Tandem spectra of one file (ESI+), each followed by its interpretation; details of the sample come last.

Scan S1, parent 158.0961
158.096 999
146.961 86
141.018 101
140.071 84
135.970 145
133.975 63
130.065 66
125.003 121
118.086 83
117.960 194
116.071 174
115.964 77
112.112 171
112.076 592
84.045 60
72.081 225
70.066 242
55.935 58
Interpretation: Ion formula probably C11H12N+. This spectrum alone may not be enough to confirm it. The spectrum may be mixed. Retention 11.2 min. Energy setting: 30.

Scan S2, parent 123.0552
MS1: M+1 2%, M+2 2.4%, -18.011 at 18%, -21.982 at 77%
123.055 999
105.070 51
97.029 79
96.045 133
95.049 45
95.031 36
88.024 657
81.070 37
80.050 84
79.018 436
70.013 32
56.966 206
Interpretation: Ion C6H7N2O+, likely [M+H]+ of C6H6N2O; structure open. Retention 11.2 min. Energy setting: 30.

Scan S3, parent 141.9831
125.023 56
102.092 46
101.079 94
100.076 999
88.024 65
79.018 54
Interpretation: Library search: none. Formula: undetermined. Small ions: 79.018 C5H3O+. The spectrum may be mixed. Retention 11.2 min. Energy setting: 30.

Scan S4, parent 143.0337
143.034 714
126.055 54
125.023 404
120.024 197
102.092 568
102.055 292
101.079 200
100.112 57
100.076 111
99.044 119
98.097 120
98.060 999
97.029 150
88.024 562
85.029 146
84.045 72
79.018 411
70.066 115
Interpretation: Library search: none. Formula: undetermined. Precursor loses H2O to 125.023, CH2O2 + H2O to 79.018. Small ions: 125.023 C6H5O3+, 99.044 C5H7O2+, 97.029 C5H5O2+, 85.029 C4H5O2+, 79.018 C5H3O+. The spectrum may be mixed. Retention 11.2 min. Energy setting: 30.

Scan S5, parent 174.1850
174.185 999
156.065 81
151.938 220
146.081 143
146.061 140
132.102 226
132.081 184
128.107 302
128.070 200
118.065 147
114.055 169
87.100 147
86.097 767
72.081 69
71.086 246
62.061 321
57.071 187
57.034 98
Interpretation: Ion C10H24NO+, likely [M+H]+ of C10H23NO; structure open. The spectrum may be mixed. Retention 11.2 min. Energy setting: 30.

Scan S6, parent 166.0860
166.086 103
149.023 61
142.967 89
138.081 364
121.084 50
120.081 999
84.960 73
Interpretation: Composition C9H12NO2+; not identified further. The spectrum may be mixed. Retention 11.2 min. Energy setting: 30.
Fragment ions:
120.081: C8H10N+ (loss of CH2O2)
166.086: C9H12NO2+ precursor
Candidates, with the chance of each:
Cinnamic acid, O=C(O)C=Cc1ccccc1 as [M+NH4]+, p=0.29
Phenylalanine, NC(Cc1ccccc1)C(=O)O as [M+H]+, p=0.13
other, p=0.58

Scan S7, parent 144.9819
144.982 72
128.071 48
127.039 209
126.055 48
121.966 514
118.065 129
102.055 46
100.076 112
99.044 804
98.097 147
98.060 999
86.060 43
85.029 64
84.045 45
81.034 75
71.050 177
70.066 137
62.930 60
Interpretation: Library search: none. Formula: undetermined. The spectrum may be mixed. Retention 11.2 min. Energy setting: 30.

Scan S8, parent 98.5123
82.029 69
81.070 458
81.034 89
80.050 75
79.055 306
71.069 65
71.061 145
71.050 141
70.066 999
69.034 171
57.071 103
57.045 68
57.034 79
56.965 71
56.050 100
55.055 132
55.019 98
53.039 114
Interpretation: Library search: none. Formula: undetermined. Retention 11.2 min. Energy setting: 30.

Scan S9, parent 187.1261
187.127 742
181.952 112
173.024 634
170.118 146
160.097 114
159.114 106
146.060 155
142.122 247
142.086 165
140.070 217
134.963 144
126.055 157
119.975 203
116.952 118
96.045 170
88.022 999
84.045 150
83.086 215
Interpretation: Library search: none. Formula: undetermined. Small ions: 83.086 C6H11+. The spectrum may be mixed. Retention 11.2 min. Energy setting: 30.

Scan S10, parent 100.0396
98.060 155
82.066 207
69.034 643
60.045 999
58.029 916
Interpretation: Ion C4H6NO2+, likely [M+H]+ of C4H5NO2; structure open. The spectrum may be mixed. Retention 11.2 min. Energy setting: 30.
Fragment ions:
58.029: C2H4NO+ (loss of C2H2O)

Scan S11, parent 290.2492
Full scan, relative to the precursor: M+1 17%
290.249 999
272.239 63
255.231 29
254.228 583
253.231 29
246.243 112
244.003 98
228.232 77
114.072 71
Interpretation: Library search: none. Formula: undetermined. Precursor loses H2O to 272.239, 2 H2O to 254.228. Retention 11.2 min. Energy setting: 30.

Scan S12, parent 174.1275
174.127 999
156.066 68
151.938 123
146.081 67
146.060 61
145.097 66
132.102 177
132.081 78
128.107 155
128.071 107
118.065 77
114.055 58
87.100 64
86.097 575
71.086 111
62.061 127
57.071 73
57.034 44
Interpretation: Ion formula probably C12H16N+. The spectrum may be mixed. Retention 11.2 min. Energy setting: 30.

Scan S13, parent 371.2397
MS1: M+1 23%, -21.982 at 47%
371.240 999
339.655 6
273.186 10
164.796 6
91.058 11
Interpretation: Composition C18H36NaO6+; not identified further. This ion alone may not settle the call. Retention 11.2 min. Energy setting: 30.

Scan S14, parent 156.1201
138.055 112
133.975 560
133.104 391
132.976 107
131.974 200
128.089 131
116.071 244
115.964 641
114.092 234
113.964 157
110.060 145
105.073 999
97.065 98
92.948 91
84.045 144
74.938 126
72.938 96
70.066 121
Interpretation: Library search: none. Formula: undetermined. The spectrum may be mixed. Retention 11.2 min. Energy setting: 30.

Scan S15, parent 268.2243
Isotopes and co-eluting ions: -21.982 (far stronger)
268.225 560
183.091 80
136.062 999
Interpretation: Composition C14H31NNaO2+; not identified further. This ion alone may not settle the call. Some main peaks are unassigned, so the spectrum may be mixed. Retention 11.2 min. Energy setting: 30.

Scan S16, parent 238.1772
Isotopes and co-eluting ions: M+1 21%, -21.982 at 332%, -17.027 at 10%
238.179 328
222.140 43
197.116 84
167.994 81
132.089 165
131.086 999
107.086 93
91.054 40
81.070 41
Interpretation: Composition C12H25NNaO2+; not identified further. This ion alone may not settle the call. Some main peaks are unassigned, so the spectrum may be mixed. Retention 11.2 min. Energy setting: 30.

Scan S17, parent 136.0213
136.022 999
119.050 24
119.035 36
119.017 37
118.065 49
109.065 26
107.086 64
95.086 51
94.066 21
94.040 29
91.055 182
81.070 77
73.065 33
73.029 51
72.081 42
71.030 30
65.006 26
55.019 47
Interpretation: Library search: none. Formula: undetermined. Small ions: 73.029 C3H5O2+. The spectrum may be mixed. Retention 11.2 min. Energy setting: 30.

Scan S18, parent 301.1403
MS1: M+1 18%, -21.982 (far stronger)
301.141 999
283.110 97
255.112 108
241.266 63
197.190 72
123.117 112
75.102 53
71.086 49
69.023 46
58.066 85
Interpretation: Composition C16H22NaO4+; not identified further. This scan alone may not settle the call. Retention 11.2 min. Energy setting: 30.

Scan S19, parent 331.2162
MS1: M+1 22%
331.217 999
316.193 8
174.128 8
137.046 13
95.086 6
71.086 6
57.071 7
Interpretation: Composition C23H27N2+; not identified further. This scan alone may not settle the call. Retention 11.2 min. Energy setting: 30.
Fragment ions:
57.071: C4H9+
71.086: C5H11+
95.086: C7H11+
174.128: C12H16N+ (loss of C11H11N)
331.217: C23H27N2+ precursor
Candidates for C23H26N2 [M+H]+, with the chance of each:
Leucomalachite green, CN(C)c1ccc(C(c2ccccc2)c2ccc(N(C)C)cc2)cc1, p=0.43
other, p=0.57

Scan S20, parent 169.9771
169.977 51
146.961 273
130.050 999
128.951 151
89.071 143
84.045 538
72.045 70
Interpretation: Probably not a sample metabolite as such: iron adduct ion, FeC4H6N2O2+. Retention 11.2 min. Energy setting: 30.

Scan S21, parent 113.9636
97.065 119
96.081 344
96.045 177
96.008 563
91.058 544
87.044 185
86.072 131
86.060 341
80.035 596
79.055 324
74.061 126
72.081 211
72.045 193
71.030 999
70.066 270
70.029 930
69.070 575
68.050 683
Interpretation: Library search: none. Formula: undetermined. The spectrum may be mixed. Retention 11.2 min. Energy setting: 30.

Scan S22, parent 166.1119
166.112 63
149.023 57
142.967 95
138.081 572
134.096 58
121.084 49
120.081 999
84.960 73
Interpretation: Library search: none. Formula: undetermined. Precursor loses C2H4 to 138.081. Small ions: 134.096 C9H12N+, 120.081 C8H10N+. Often a marker: 120.081 (phenylalanine immonium); isomers are possible. The spectrum may be mixed. Retention 11.2 min. Energy setting: 30.

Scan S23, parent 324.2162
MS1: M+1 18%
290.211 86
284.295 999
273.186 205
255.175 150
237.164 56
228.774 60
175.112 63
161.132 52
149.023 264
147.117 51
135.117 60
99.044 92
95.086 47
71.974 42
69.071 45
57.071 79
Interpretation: Ion formula probably C18H30NO4+. Some main peaks are unassigned, so the spectrum may be mixed. Retention 11.2 min. Energy setting: 30.

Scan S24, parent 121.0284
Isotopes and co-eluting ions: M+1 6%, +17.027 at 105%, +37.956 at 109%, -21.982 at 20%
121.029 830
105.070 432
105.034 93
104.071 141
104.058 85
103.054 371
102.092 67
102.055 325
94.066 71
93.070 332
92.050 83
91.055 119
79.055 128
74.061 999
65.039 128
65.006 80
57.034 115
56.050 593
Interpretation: Ion formula probably C7H5O2+. This spectrum alone may not be enough to confirm it. Retention 11.2 min. Energy setting: 30.

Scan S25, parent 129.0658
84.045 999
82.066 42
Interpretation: [M+H-H2O]+ of C5H10N2O3, probably Glutamine, NC(=O)CCC(N)C(=O)O. Class: Carboxylic acids and derivatives. The spectrum may be mixed. Retention 11.2 min. Energy setting: 30.
Fragment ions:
84.045: C4H6NO+ (loss of CH3NO)
Candidates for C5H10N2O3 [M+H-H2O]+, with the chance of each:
Glutamine, NC(=O)CCC(N)C(=O)O, p=0.86
other, p=0.14

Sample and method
Organism: Mus musculus
MS platform: Thermo Q Exactive Orbitrap
Sample: time: day 21 after surgery; method: positive mode; material: kidney; strain: C57BL/6; treatment: sham surgery
Title: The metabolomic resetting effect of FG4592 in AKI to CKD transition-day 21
